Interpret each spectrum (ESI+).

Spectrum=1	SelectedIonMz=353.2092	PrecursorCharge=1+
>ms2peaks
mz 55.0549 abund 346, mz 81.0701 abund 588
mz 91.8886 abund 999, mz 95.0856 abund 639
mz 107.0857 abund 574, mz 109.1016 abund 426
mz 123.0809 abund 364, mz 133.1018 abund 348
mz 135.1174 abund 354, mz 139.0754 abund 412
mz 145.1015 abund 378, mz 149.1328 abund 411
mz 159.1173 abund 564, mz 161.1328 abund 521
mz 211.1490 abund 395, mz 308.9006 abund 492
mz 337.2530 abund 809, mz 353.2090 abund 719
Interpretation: Likely formula C18H34O4 ([M+K]+, ion C18H34KO4+). Another ion of the same compound would help confirm this. Confidence 0.73. Retention 278 s.

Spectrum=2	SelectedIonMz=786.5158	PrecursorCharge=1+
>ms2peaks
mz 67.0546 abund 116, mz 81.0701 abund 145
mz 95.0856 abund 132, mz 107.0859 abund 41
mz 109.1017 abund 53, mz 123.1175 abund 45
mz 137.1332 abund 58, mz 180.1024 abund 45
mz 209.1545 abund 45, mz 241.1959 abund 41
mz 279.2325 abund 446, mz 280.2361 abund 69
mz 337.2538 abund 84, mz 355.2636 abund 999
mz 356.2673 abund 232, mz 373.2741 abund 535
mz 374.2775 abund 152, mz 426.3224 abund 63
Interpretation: Small ions: 137.1332 C10H17+, 109.1017 C8H13+, 95.0856 C7H11+, 81.0701 C6H9+, 67.0546 C5H7+. Retention 255 s.

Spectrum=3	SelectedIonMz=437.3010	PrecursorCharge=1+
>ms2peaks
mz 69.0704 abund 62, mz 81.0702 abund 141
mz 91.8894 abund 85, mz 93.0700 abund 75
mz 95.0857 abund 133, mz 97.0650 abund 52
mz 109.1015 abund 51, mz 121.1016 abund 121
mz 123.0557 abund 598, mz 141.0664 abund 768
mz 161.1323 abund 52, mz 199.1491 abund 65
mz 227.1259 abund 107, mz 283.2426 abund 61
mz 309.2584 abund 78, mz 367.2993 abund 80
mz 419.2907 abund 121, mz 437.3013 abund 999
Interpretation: Fragment formulas: 419.2907 C24H39N2O4+, 141.0664 C6H9N2O2+, 123.0557 C6H7N2O+, 121.1016 C9H13+, 95.0857 C7H11+, 81.0702 C6H9+. Likely formula C24H40N2O5 ([M+H]+, ion C24H41N2O5+). Confidence 0.72. Retention 239 s.

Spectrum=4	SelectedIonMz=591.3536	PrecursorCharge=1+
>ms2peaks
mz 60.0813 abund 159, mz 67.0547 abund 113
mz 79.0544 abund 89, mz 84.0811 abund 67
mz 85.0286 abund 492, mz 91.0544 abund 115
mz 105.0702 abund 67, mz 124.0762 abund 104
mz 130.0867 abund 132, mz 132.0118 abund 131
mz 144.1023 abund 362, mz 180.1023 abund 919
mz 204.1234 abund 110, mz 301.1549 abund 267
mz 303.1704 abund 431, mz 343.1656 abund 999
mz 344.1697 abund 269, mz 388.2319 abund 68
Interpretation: Small ions: 144.1023 C7H14NO2+, 130.0867 C6H12NO2+, 124.0762 C7H10NO+, 91.0544 C7H7+, 85.0286 C4H5O2+, 79.0544 C6H7+, 67.0547 C5H7+, 60.0813 C3H10N+. Retention 254 s.

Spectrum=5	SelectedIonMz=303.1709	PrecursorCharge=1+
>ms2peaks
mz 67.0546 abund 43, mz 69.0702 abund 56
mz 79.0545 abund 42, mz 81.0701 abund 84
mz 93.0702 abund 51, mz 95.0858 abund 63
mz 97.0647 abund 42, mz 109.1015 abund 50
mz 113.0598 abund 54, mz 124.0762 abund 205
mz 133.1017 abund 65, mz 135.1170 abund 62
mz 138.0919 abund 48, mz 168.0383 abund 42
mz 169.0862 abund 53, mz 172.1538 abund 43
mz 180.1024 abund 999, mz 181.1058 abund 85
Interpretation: Best ion formula, uncertain: C17H23N2O3+. The call may need more than this one scan. Confidence 0.68. Retention 290 s.
Chance of each structure for C17H22N2O3 [M+H]+: 0.13 CCC1=C(C)C(=O)NC1=Cc1[nH]c(C)c(CCC(=O)O)c1C; 0.03 CCC1=C(CC)C(=Cc2[nH]cc(CCC(=O)O)c2C)NC1=O; 0.84 other

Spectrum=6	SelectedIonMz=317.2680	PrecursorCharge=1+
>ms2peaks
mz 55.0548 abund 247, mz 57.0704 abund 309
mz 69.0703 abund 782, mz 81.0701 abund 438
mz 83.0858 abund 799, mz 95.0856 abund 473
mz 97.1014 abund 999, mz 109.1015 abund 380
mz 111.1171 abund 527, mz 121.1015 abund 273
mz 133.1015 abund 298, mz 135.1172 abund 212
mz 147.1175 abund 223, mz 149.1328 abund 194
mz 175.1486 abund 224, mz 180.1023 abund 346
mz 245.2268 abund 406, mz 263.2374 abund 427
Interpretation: Assigned ions: 97.1014 C7H13+, 83.0858 C6H11+, 69.0703 C5H9+. Likely 9,10-Dihydroxystearic acid, CCCCCCCCC(O)C(O)CCCCCCCC(=O)O or a close isomer (C18H36O4, [M+H]+). Likely class: Fatty Acyls. Confidence 0.83. Retention 267 s.

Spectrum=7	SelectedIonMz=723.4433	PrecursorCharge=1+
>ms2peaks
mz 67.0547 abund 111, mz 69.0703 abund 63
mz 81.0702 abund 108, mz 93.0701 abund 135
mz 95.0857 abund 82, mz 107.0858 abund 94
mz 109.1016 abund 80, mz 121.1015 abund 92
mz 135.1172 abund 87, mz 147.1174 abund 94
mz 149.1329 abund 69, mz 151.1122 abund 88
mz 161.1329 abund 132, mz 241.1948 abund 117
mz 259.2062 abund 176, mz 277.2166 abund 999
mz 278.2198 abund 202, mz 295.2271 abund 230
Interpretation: Candidate ion formulas, none certain: C38H63N2O11+, score 0.31. Small ions: 161.1329 C12H17+, 151.1122 C10H15O+, 147.1174 C11H15+, 121.1015 C9H13+, 107.0858 C8H11+, 93.0701 C7H9+, 81.0702 C6H9+, 67.0547 C5H7+. Retention 267 s.

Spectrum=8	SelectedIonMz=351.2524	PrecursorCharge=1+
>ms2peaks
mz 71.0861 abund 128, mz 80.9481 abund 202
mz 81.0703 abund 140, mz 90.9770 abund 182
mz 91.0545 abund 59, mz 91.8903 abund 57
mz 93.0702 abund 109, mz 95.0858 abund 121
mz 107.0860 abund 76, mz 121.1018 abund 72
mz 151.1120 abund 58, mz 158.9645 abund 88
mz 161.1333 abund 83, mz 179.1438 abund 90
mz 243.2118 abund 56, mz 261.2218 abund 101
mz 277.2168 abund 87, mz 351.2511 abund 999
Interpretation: Small ions: 161.1333 C12H17+, 121.1018 C9H13+, 107.0860 C8H11+, 95.0858 C7H11+, 93.0702 C7H9+, 91.0545 C7H7+, 81.0703 C6H9+, 71.0861 C5H11+. Retention 309 s.

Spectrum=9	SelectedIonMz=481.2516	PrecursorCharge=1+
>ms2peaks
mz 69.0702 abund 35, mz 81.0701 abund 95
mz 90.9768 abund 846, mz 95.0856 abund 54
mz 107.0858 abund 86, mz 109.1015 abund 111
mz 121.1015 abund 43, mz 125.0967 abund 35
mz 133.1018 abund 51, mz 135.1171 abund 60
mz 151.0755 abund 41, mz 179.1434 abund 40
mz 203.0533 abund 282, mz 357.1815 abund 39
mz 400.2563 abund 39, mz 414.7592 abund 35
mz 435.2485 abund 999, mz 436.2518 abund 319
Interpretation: Small ions: 135.1171 C10H15+, 133.1018 C10H13+, 109.1015 C8H13+, 107.0858 C8H11+, 95.0856 C7H11+, 81.0701 C6H9+. Retention 275 s.

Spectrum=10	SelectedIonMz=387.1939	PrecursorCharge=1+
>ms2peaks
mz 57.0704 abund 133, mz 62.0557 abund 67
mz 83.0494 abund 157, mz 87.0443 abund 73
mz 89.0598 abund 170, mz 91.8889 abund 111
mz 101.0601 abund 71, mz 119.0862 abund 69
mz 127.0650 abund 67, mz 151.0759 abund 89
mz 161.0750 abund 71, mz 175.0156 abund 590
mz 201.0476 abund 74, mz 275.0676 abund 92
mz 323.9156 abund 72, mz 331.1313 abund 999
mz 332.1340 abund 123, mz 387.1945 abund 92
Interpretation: Candidate ion formulas, none certain: C19H32O6P+, score 0.26. Neutral losses: C4H8 to 331.1313. Small ions: 151.0759 C9H11O2+, 119.0862 C9H11+, 101.0601 C5H9O2+, 89.0598 C4H9O2+, 87.0443 C4H7O2+, 83.0494 C5H7O+, 57.0704 C4H9+. Retention 282 s.

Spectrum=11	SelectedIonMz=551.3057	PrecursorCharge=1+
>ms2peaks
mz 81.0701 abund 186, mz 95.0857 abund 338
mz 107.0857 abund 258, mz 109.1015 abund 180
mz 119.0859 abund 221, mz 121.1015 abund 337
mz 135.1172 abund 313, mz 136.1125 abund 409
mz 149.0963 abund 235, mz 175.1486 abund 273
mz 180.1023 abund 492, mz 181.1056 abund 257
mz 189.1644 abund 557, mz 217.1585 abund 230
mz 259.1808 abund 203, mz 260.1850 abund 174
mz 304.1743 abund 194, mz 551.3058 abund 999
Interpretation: Assigned ions: 189.1644 C14H21+, 135.1172 C10H15+, 121.1015 C9H13+, 95.0857 C7H11+. Likely formula C30H46O7S ([M+H]+, ion C30H47O7S+). Likely class: Prenol lipids. Confidence 0.89. Retention 288 s.
Chance of each structure for C30H46O7S [M+H]+: 0.19 CC1(C(=O)O)CCC2(C)CCC3(C)C(=CC(=O)C4C5(C)CCC(OS(=O)(=O)O)C(C)(C)C5CCC43C)C2C1 (in silico); 0.81 other

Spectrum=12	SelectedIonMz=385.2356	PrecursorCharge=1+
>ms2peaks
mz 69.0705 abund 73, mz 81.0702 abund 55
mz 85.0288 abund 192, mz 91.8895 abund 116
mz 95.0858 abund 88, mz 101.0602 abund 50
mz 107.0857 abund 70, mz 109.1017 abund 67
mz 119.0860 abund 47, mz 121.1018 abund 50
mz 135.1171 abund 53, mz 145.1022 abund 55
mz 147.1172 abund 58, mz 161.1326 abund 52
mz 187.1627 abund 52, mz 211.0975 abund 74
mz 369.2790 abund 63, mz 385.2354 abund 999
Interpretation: Fragment formulas: 95.0858 C7H11+, 85.0288 C4H5O2+. Likely formula C22H34O4 ([M+Na]+, ion C22H34NaO4+). Confidence 0.72. Retention 294 s.

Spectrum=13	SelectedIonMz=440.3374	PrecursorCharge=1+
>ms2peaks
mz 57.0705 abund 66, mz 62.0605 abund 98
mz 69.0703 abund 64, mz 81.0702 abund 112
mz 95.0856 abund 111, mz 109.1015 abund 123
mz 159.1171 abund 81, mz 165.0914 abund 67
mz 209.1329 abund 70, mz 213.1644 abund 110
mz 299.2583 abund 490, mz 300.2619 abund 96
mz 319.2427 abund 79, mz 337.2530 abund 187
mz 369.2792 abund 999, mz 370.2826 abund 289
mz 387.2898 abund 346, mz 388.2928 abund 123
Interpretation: Assigned ions: 387.2898 C25H39O3+, 369.2792 C25H37O2+, 299.2583 C18H35O3+. Likely Cholic Acid, Methyl Ester, COC(=O)CCC(C)C1CCC2C3C(O)CC4CC(O)CCC4(C)C3CC(O)C12C or a close isomer (C25H42O5, [M+NH4]+). Likely class: Steroids and steroid derivatives. Confidence 0.85. Retention 293 s.
Chance of each structure for C25H42O5 [M+NH4]+: 0.25 Cholic Acid, Methyl Ester, COC(=O)CCC(C)C1CCC2C3C(O)CC4CC(O)CCC4(C)C3CC(O)C12C; 0.06 CC(CC(C)C1CCC2C3C(O)CC4CC(O)CCC4(C)C3CC(O)C12C)C(=O)O; 0.03 COC(=O)CCC(C)C1CC(O)C2C3C(O)CC4CC(O)CCC4(C)C3CCC12C; 0.66 other

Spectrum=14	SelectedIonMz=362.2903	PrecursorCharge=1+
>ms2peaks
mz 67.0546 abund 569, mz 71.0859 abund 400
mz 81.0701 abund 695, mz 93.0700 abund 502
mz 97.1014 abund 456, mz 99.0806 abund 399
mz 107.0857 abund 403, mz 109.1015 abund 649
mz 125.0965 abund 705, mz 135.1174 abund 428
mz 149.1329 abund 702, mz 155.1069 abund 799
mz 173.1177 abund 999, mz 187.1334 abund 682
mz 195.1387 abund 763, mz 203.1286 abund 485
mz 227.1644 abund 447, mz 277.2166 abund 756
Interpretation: Peaks explained: 277.2166 C18H29O2+, 195.1387 C12H19O2+, 173.1177 C9H17O3+, 155.1069 C9H15O2+. Likely formula C19H36O5 ([M+NH4]+, ion C19H40NO5+). Likely class: Fatty Acyls. Confidence 0.97. Retention 265 s.

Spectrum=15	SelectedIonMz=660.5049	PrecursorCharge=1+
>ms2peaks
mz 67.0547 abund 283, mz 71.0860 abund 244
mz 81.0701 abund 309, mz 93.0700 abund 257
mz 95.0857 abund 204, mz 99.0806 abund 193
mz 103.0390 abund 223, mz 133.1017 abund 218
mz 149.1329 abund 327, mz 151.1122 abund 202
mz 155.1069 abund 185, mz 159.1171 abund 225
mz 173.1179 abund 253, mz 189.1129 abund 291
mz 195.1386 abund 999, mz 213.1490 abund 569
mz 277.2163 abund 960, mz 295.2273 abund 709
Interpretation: Candidate ion formulas, none certain: C36H70NO9+, score 0.81. Under C36H70NO9+: fragment formulas: 277.2163 C18H29O2+, 195.1386 C12H19O2+. Retention 302 s.

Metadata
Source: Homo sapiens
MS platform: Q Exactive
Preparation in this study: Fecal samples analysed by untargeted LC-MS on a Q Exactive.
Material: feces
Clinical group: inflammatory bowel disease
Title: IBD Stool Samples Metabolomics
Tags: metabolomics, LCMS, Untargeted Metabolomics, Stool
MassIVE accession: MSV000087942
